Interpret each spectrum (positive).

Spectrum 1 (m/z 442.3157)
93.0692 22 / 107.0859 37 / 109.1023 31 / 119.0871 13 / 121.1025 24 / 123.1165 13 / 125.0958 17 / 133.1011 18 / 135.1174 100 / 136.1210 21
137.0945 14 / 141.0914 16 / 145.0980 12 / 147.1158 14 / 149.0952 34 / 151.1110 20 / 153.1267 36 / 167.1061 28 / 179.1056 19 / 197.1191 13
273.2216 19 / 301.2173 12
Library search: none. No formula scored well. Low-mass fragments fit 145.0980 C6H13N2O2+, 141.0914 C8H13O2+, 107.0859 C8H11+. Observed at 6.2 min.

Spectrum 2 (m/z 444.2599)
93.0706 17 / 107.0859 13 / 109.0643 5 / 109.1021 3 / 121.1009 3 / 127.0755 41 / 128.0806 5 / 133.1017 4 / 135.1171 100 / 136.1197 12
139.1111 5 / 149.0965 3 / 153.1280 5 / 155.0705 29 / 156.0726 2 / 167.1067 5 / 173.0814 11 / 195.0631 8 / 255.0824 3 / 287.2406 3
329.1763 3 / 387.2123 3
Likely formula C22H34O8 ([M+NH4]+, ion C22H38NO8+). (p = 0.77). Observed at 6.3 min.
Fragment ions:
  m/z 173.0814 C8H13O4+
  m/z 167.1067 C10H15O2+
  m/z 155.0705 C8H11O3+
  m/z 127.0755 C7H11O2+
  m/z 109.0643 C7H9O+
  m/z 107.0859 C8H11+
  m/z 93.0706 C7H9+

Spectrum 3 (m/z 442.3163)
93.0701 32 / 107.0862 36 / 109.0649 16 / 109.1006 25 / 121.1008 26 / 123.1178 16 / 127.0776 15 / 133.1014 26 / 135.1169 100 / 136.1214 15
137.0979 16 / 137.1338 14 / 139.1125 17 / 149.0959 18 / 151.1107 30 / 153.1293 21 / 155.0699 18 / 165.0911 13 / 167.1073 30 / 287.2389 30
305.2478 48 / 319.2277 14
Likely formula C24H40O6 ([M+NH4]+, ion C24H44NO6+). (p = 0.80). Observed at 6.4 min.
Fragment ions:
  m/z 305.2478 C20H33O2+
  m/z 167.1073 C10H15O2+
  m/z 165.0911 C10H13O2+
  m/z 155.0699 C8H11O3+
  m/z 149.0959 C10H13O+
  m/z 139.1125 C9H15O+
  m/z 137.1338 C10H17+
  m/z 109.1006 C8H13+
  m/z 109.0649 C7H9O+
  m/z 107.0862 C8H11+
  m/z 93.0701 C7H9+

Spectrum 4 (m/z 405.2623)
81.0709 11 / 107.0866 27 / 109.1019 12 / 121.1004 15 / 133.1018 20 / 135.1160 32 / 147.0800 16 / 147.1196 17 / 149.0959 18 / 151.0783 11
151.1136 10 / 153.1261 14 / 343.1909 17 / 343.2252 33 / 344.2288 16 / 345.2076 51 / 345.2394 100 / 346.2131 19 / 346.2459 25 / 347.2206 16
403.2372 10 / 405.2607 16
Tentative composition C22H38NaO5+. (p = 0.57). Observed at 6.2 min.
Fragment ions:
  m/z 405.2607 C22H38NaO5+ (precursor)
  m/z 347.2206 C19H32NaO4+ (C3H6O lost)
  m/z 345.2394 C20H34NaO3+ (C2H4O2 lost)
  m/z 343.2252 C20H32NaO3+ (C2H6O2 lost)
  m/z 149.0959 C10H13O+
  m/z 147.0800 C10H11O+
  m/z 109.1019 C8H13+
  m/z 107.0866 C8H11+
  m/z 81.0709 C6H9+

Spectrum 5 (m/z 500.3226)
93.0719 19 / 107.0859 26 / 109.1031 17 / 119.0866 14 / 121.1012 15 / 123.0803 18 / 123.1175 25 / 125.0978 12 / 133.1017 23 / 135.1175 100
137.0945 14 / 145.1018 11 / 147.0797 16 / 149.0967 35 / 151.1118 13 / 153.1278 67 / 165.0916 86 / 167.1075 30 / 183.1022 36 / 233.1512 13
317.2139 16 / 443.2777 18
Likely formula C26H42O8 ([M+NH4]+, ion C26H46NO8+). (p = 0.77). Observed at 6.1 min.
Fragment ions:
  m/z 183.1022 C10H15O3+
  m/z 167.1075 C10H15O2+
  m/z 165.0916 C10H13O2+
  m/z 149.0967 C10H13O+
  m/z 145.1018 C11H13+
  m/z 123.0803 C8H11O+
  m/z 119.0866 C9H11+
  m/z 107.0859 C8H11+

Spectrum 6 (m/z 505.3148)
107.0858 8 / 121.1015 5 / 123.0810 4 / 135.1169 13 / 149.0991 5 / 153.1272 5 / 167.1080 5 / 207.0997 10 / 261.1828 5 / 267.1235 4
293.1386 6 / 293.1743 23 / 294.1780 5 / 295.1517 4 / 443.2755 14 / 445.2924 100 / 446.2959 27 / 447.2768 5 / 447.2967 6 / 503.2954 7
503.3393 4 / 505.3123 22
Likely formula C27H46O7 ([M+Na]+, ion C27H46NaO7+). (p = 0.85). Observed at 6.4 min.
Fragment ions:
  m/z 505.3123 C27H46NaO7+ (precursor)
  m/z 445.2924 C25H42NaO5+ (C2H4O2 lost)
  m/z 295.1517 C14H24NaO5+
  m/z 293.1386 C16H21O5+
  m/z 267.1235 C14H19O5+
  m/z 261.1828 C15H26NaO2+
  m/z 207.0997 C10H16NaO3+
  m/z 167.1080 C10H15O2+
  m/z 123.0810 C8H11O+
  m/z 107.0858 C8H11+

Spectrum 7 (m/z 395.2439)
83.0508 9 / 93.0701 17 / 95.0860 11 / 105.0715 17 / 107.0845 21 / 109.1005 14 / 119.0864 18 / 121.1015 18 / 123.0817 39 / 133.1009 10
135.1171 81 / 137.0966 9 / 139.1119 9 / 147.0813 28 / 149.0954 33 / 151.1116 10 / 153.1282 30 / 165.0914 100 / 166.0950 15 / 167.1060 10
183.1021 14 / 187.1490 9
Likely formula C22H34O6 ([M+H]+, ion C22H35O6+). (p = 0.83). Observed at 6.1 min.
Fragment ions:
  m/z 187.1490 C14H19+
  m/z 183.1021 C10H15O3+
  m/z 165.0914 C10H13O2+
  m/z 147.0813 C10H11O+
  m/z 139.1119 C9H15O+
  m/z 137.0966 C9H13O+
  m/z 123.0817 C8H11O+
  m/z 119.0864 C9H11+
  m/z 95.0860 C7H11+
  m/z 93.0701 C7H9+

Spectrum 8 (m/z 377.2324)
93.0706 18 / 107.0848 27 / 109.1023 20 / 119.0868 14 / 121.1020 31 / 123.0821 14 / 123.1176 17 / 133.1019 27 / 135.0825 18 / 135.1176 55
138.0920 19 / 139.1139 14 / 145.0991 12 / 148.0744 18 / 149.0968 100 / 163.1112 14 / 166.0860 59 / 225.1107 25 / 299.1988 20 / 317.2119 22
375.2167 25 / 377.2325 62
Tentative composition C22H33O5+. (p = 0.65). Observed at 6.1 min.
Fragment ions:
  m/z 377.2325 C22H33O5+ (precursor)
  m/z 317.2119 C20H29O3+ (C2H4O2 lost)
  m/z 149.0968 C10H13O+
  m/z 119.0868 C9H11+
  m/z 109.1023 C8H13+
  m/z 93.0706 C7H9+

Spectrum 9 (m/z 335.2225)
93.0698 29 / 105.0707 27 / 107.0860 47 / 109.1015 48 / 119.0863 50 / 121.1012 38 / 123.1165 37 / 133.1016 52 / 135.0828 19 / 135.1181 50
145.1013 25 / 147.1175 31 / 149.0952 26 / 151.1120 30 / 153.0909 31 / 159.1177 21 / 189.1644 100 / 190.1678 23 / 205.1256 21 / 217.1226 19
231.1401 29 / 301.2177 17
Likely formula C20H30O4 ([M+H]+, ion C20H31O4+). (p = 0.81). Observed at 6.5 min.
Fragment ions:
  m/z 217.1226 C14H17O2+
  m/z 189.1644 C14H21+
  m/z 159.1177 C12H15+
  m/z 153.0909 C9H13O2+
  m/z 147.1175 C11H15+
  m/z 145.1013 C11H13+
  m/z 119.0863 C9H11+
  m/z 109.1015 C8H13+
  m/z 107.0860 C8H11+
  m/z 105.0707 C8H9+
  m/z 93.0698 C7H9+

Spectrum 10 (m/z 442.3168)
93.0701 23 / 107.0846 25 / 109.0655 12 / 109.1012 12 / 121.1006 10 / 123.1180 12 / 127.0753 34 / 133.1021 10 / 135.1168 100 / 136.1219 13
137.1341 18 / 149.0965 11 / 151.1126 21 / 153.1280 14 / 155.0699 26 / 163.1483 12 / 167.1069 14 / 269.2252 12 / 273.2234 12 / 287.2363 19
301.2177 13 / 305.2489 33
Likely formula C24H40O6 ([M+NH4]+, ion C24H44NO6+). (p = 0.80). Observed at 6.4 min.
Fragment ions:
  m/z 305.2489 C20H33O2+
  m/z 167.1069 C10H15O2+
  m/z 163.1483 C12H19+
  m/z 155.0699 C8H11O3+
  m/z 149.0965 C10H13O+
  m/z 127.0753 C7H11O2+
  m/z 109.1012 C8H13+
  m/z 109.0655 C7H9O+
  m/z 93.0701 C7H9+

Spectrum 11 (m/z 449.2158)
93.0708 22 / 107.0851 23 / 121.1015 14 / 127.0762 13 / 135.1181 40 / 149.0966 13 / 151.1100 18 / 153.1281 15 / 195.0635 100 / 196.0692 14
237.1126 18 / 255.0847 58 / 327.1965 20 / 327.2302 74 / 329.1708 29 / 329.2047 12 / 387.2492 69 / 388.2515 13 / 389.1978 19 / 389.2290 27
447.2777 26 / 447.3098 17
Tentative composition C22H34NaO8+. (p = 0.59). Observed at 6.4 min.
Fragment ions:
  m/z 389.1978 C22H29O6+ (H5NaO2 lost)
  m/z 327.2302 C20H32NaO2+
  m/z 327.1965 C21H27O3+
  m/z 255.0847 C10H16NaO6+
  m/z 237.1126 C13H17O4+
  m/z 195.0635 C8H12NaO4+
  m/z 149.0966 C10H13O+
  m/z 127.0762 C7H11O2+
  m/z 107.0851 C8H11+
  m/z 93.0708 C7H9+

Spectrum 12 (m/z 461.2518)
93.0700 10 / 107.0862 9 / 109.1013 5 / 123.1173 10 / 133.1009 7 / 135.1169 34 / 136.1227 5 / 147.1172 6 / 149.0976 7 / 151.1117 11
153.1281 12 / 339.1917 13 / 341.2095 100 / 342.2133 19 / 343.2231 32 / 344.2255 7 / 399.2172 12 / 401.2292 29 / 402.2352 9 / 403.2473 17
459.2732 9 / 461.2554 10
Likely formula C24H38O7 ([M+Na]+, ion C24H38NaO7+). Class: Prenol lipids. (p = 0.87). Observed at 6.6 min.
Fragment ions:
  m/z 461.2554 C24H38NaO7+ (precursor)
  m/z 401.2292 C22H34NaO5+ (C2H4O2 lost)
  m/z 341.2095 C20H30NaO3+
  m/z 147.1172 C11H15+
  m/z 109.1013 C8H13+
  m/z 107.0862 C8H11+
  m/z 93.0700 C7H9+

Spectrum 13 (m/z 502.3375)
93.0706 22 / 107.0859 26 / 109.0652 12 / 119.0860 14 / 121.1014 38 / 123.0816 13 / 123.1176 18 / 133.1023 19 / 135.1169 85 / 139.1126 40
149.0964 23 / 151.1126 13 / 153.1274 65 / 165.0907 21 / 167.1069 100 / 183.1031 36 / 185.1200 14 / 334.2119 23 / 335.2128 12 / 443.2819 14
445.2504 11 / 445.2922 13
Likely formula C26H44O8 ([M+NH4]+, ion C26H48NO8+). (p = 0.88). Observed at 6.0 min.
Fragment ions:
  m/z 185.1200 C13H15N+•
  m/z 183.1031 C10H15O3+
  m/z 167.1069 C10H15O2+
  m/z 165.0907 C10H13O2+
  m/z 149.0964 C10H13O+
  m/z 139.1126 C9H15O+
  m/z 123.0816 C8H11O+
  m/z 119.0860 C9H11+
  m/z 109.0652 C7H9O+
  m/z 107.0859 C8H11+
  m/z 93.0706 C7H9+

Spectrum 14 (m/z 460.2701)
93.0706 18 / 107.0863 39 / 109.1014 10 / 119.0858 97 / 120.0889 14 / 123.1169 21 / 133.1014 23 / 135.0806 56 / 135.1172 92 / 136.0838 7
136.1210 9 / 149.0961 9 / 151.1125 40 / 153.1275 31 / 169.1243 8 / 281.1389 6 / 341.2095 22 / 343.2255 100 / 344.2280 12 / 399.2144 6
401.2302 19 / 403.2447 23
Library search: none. No formula scored well. Low-mass fragments fit 119.0858 C9H11+, 109.1014 C8H13+, 107.0863 C8H11+, 93.0706 C7H9+. Observed at 6.3 min.

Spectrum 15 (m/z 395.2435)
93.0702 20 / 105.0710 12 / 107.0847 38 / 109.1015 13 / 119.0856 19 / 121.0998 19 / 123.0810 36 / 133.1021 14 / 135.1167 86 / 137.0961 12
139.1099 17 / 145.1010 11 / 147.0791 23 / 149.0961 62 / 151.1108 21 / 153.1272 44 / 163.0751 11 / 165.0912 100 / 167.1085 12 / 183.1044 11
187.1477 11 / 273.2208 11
Likely formula C22H34O6 ([M+H]+, ion C22H35O6+). (p = 0.82). Observed at 6.2 min.
Fragment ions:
  m/z 187.1477 C14H19+
  m/z 165.0912 C10H13O2+
  m/z 163.0751 C10H11O2+
  m/z 149.0961 C10H13O+
  m/z 145.1010 C11H13+
  m/z 137.0961 C9H13O+
  m/z 123.0810 C8H11O+
  m/z 119.0856 C9H11+
  m/z 109.1015 C8H13+
  m/z 105.0710 C8H9+
  m/z 93.0702 C7H9+

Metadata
Source given for the study: food metagenome
MS platform: maXis
Material: Cardamom_dried
Extract: ethanol-water (19:1)
Food category: food_source_plant
Method: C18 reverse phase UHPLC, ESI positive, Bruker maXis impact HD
Setting: solid material, frozen
Study: GFOP - Food - Beverage - Data set 1
Tags: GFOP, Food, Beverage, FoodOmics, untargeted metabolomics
